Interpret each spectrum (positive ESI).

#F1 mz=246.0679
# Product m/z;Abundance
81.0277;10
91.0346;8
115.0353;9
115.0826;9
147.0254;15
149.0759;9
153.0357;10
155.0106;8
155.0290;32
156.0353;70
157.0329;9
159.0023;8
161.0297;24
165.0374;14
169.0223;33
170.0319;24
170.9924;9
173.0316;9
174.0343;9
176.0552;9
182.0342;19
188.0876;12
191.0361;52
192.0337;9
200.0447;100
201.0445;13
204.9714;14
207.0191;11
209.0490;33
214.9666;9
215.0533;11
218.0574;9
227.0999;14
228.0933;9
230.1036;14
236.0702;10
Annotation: Neutral losses: CH3NO to 201.0445. Low-mass fragments fit 169.0223 C6H5N2O4+. tR 0.3 min.

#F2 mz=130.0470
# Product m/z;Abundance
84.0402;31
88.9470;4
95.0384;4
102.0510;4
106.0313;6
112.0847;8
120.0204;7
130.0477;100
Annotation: Ion formula C3H9NNaO3+; adduct and structure open. This scan alone may not settle the call. tR 0.3 min.

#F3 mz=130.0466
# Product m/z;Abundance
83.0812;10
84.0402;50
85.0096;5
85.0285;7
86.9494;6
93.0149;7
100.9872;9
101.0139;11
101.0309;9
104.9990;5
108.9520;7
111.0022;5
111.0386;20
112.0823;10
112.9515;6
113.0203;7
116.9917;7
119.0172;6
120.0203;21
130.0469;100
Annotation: Ion formula C3H9NNaO3+; adduct and structure open. This scan alone may not settle the call. tR 0.3 min.

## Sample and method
Sample origin: Homo sapiens
MS platform: maXis
Study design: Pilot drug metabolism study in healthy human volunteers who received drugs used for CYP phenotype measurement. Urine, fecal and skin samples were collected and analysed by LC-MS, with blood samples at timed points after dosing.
Sample metadata: material: skin; clinical group: healthy
Dataset: DrugMetabolism
